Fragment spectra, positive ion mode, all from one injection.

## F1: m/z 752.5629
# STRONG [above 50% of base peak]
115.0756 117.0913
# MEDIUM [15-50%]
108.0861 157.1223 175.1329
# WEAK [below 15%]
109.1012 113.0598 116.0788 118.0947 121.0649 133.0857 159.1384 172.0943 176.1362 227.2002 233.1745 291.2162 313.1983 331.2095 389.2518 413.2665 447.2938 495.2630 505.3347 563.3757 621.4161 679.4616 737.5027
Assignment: Small ions: 117.0913 C6H13O2+, 115.0756 C6H11O2+. tR 74.6 min.

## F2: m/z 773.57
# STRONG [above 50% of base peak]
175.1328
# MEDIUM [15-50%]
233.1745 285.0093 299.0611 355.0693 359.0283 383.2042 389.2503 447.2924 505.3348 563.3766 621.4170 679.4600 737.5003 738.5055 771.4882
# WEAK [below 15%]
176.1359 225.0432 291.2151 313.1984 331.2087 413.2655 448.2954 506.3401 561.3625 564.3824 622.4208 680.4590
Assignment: Likely siloxane background ion. A better scan would help confirm this. (p = 0.93). tR 74.6 min.

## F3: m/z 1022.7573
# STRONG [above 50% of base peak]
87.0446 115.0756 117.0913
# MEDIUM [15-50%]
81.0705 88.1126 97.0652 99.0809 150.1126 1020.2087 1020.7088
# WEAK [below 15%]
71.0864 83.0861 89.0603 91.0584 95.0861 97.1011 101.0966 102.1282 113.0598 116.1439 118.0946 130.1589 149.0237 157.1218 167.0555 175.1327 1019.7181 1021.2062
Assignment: Small ions: 150.1126 C6H16NO3+, 130.1589 C8H20N+, 117.0913 C6H13O2+, 116.1439 C7H18N+, 115.0756 C6H11O2+, 102.1282 C6H16N+, 101.0966 C6H13O+, 99.0809 C6H11O+, 97.0652 C6H9O+, 95.0861 C7H11+, 89.0603 C4H9O2+, 88.1126 C5H14N+, 87.0446 C4H7O2+, 83.0861 C6H11+, 81.0705 C6H9+, 71.0864 C5H11+. tR 75.0 min.

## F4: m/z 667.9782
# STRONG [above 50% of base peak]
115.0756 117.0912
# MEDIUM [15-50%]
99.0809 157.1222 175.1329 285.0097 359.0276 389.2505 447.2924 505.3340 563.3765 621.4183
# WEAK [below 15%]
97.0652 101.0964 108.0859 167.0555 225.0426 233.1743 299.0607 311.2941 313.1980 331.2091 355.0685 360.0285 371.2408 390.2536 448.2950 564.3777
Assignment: Small ions: 115.0756 C6H11O2+, 101.0964 C6H13O+, 99.0809 C6H11O+, 97.0652 C6H9O+. tR 74.7 min.

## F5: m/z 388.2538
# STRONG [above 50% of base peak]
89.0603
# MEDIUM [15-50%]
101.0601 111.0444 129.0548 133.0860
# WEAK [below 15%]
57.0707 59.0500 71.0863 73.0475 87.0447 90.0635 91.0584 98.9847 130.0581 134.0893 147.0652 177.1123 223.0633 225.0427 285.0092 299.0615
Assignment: Small ions: 111.0444 C6H7O2+, 101.0601 C5H9O2+, 89.0603 C4H9O2+, 87.0447 C4H7O2+, 71.0863 C5H11+, 59.0500 C3H7O+, 57.0707 C4H9+. Often a marker: 89.0603 (polyethylene glycol unit); isomers are possible. tR 74.8 min.

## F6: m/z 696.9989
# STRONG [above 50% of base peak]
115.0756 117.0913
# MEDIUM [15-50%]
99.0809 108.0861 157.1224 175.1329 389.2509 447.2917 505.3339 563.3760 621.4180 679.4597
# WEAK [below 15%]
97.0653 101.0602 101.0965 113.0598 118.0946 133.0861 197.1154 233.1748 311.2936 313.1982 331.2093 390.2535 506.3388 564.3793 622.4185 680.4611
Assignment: Small ions: 117.0913 C6H13O2+, 115.0756 C6H11O2+, 101.0965 C6H13O+, 99.0809 C6H11O+, 97.0653 C6H9O+. tR 74.9 min.

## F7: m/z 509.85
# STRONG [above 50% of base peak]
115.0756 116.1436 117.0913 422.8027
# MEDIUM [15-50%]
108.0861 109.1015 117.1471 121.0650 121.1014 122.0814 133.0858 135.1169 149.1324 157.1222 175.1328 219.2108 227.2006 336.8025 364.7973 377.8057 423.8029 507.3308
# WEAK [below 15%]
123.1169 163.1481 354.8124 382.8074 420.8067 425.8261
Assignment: Small ions: 135.1169 C10H15+, 123.1169 C9H15+, 122.0814 C4H12NO3+, 121.1014 C9H13+, 117.0913 C6H13O2+, 116.1436 C7H18N+, 115.0756 C6H11O2+, 109.1015 C8H13+. tR 75.0 min.

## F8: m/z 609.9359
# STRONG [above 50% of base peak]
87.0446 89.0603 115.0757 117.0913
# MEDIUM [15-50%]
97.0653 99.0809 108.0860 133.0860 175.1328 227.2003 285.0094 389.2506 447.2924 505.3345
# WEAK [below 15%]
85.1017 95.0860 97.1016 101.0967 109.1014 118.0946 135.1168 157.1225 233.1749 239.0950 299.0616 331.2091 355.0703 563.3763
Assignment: Small ions: 135.1168 C10H15+, 117.0913 C6H13O2+, 115.0757 C6H11O2+, 109.1014 C8H13+, 101.0967 C6H13O+, 99.0809 C6H11O+, 97.1016 C7H13+, 97.0653 C6H9O+, 95.0860 C7H11+, 89.0603 C4H9O2+, 87.0446 C4H7O2+, 85.1017 C6H13+. Often a marker: 89.0603 (polyethylene glycol unit); isomers are possible. tR 75.0 min.

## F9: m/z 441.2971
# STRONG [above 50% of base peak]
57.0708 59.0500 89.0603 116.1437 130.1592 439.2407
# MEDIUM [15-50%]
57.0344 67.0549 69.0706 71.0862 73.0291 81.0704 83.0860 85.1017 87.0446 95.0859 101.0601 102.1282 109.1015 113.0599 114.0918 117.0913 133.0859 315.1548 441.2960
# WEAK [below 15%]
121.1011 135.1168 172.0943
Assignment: Small ions: 135.1168 C10H15+, 130.1592 C8H20N+, 121.1011 C9H13+, 117.0913 C6H13O2+, 116.1437 C7H18N+, 114.0918 C6H12NO+, 113.0599 C6H9O2+, 109.1015 C8H13+, 102.1282 C6H16N+, 101.0601 C5H9O2+, 95.0859 C7H11+, 89.0603 C4H9O2+, 87.0446 C4H7O2+, 85.1017 C6H13+, 83.0860 C6H11+, 81.0704 C6H9+, 73.0291 C3H5O2+, 71.0862 C5H11+, 69.0706 C5H9+, 67.0549 C5H7+, 59.0500 C3H7O+, 57.0708 C4H9+, 57.0344 C3H5O+. Often a marker: 89.0603 (polyethylene glycol unit); isomers are possible. tR 74.9 min.

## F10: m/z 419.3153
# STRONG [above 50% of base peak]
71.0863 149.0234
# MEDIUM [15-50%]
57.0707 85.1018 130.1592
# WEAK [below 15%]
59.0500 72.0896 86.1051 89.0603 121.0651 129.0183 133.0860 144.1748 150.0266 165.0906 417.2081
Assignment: Small ions: 130.1592 C8H20N+, 121.0651 C8H9O+, 89.0603 C4H9O2+, 85.1018 C6H13+, 71.0863 C5H11+, 57.0707 C4H9+. tR 74.8 min.

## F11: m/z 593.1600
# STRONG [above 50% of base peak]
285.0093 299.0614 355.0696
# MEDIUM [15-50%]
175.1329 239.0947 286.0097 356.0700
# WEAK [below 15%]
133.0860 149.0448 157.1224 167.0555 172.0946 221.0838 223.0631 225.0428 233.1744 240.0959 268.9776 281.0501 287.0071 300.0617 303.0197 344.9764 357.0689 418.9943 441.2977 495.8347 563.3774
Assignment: Likely siloxane background ion. (p = 0.95). tR 74.8 min.

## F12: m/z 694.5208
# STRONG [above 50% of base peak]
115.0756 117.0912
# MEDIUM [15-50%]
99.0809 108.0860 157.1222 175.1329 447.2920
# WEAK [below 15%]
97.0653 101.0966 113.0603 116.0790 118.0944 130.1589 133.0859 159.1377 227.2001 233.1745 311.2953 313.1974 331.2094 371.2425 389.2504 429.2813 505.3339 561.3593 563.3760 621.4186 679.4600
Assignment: Small ions: 130.1589 C8H20N+, 115.0756 C6H11O2+, 101.0966 C6H13O+, 99.0809 C6H11O+, 97.0653 C6H9O+. tR 74.8 min.

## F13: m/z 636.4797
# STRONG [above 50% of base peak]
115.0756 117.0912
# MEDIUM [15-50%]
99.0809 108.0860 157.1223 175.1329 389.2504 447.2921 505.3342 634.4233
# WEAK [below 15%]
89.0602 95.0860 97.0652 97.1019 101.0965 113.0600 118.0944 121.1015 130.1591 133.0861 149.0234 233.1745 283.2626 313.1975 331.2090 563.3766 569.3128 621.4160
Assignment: Small ions: 115.0756 C6H11O2+, 101.0965 C6H13O+, 99.0809 C6H11O+, 97.0652 C6H9O+, 95.0860 C7H11+, 89.0602 C4H9O2+. tR 74.6 min.

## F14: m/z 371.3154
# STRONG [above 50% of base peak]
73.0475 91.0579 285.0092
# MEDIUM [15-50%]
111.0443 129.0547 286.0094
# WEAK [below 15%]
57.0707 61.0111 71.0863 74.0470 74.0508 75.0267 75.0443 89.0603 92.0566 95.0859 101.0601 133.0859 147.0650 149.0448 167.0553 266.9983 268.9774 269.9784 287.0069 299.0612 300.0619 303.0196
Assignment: Small ions: 111.0443 C6H7O2+, 101.0601 C5H9O2+, 89.0603 C4H9O2+, 71.0863 C5H11+, 57.0707 C4H9+. tR 74.8 min.

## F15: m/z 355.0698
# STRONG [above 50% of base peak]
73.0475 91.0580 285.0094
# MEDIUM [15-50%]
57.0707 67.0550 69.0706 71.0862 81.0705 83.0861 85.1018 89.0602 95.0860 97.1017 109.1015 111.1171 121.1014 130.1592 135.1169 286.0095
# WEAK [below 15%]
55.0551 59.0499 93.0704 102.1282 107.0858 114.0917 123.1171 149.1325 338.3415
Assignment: Small ions: 149.1325 C11H17+, 135.1169 C10H15+, 130.1592 C8H20N+, 123.1171 C9H15+, 121.1014 C9H13+, 114.0917 C6H12NO+, 111.1171 C8H15+, 109.1015 C8H13+, 107.0858 C8H11+, 102.1282 C6H16N+, 97.1017 C7H13+, 95.0860 C7H11+, 93.0704 C7H9+, 89.0602 C4H9O2+, 85.1018 C6H13+, 83.0861 C6H11+, 81.0705 C6H9+, 71.0862 C5H11+, 69.0706 C5H9+, 67.0550 C5H7+, 59.0499 C3H7O+, 57.0707 C4H9+, 55.0551 C4H7+. Often a marker: 89.0602 (polyethylene glycol unit); isomers are possible. tR 74.8 min.

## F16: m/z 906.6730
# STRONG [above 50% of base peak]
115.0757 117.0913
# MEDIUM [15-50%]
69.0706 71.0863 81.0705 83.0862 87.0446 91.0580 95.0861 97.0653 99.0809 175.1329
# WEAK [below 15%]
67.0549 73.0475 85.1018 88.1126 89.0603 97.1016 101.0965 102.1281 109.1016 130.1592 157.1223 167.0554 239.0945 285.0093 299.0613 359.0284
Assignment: Small ions: 130.1592 C8H20N+, 117.0913 C6H13O2+, 115.0757 C6H11O2+, 109.1016 C8H13+, 102.1281 C6H16N+, 101.0965 C6H13O+, 99.0809 C6H11O+, 97.1016 C7H13+, 97.0653 C6H9O+, 95.0861 C7H11+, 89.0603 C4H9O2+, 88.1126 C5H14N+, 87.0446 C4H7O2+, 85.1018 C6H13+, 83.0862 C6H11+, 81.0705 C6H9+, 71.0863 C5H11+, 69.0706 C5H9+, 67.0549 C5H7+. tR 74.6 min.

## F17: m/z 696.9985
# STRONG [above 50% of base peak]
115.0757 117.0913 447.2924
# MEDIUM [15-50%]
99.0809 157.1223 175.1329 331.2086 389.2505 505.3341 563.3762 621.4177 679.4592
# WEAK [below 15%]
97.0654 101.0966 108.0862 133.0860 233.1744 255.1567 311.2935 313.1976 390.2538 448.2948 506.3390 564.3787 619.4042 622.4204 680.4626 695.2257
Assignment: Small ions: 117.0913 C6H13O2+, 115.0757 C6H11O2+, 101.0966 C6H13O+, 99.0809 C6H11O+, 97.0654 C6H9O+. tR 74.6 min.

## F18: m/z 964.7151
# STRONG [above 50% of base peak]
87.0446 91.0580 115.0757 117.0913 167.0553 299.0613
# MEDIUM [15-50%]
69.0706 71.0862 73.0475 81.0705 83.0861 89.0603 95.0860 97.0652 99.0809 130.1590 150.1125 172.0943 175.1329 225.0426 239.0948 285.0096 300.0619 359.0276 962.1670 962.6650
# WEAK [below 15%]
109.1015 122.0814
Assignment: Small ions: 150.1125 C6H16NO3+, 130.1590 C8H20N+, 122.0814 C4H12NO3+, 117.0913 C6H13O2+, 115.0757 C6H11O2+, 109.1015 C8H13+, 99.0809 C6H11O+, 97.0652 C6H9O+, 95.0860 C7H11+, 89.0603 C4H9O2+, 87.0446 C4H7O2+, 83.0861 C6H11+, 81.0705 C6H9+, 71.0862 C5H11+, 69.0706 C5H9+. Often a marker: 89.0603 (polyethylene glycol unit); isomers are possible. tR 74.4 min.

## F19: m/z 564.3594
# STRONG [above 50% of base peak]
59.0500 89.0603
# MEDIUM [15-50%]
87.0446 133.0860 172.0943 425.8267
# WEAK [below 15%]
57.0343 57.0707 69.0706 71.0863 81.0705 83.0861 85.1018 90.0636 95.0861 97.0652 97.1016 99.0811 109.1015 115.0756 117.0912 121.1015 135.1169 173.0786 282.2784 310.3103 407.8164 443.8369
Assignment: Small ions: 135.1169 C10H15+, 121.1015 C9H13+, 115.0756 C6H11O2+, 109.1015 C8H13+, 97.1016 C7H13+, 95.0861 C7H11+, 89.0603 C4H9O2+, 87.0446 C4H7O2+, 85.1018 C6H13+, 83.0861 C6H11+, 81.0705 C6H9+, 71.0863 C5H11+, 69.0706 C5H9+, 59.0500 C3H7O+, 57.0707 C4H9+, 57.0343 C3H5O+. Often a marker: 89.0603 (polyethylene glycol unit); isomers are possible. tR 74.9 min.

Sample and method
Source: Theonella swinhoei
Mass spectrometer: Q Exactive
Preparation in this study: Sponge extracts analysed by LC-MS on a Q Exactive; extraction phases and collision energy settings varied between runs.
Study: Theonella swinhoei (white chemotype)
Accession: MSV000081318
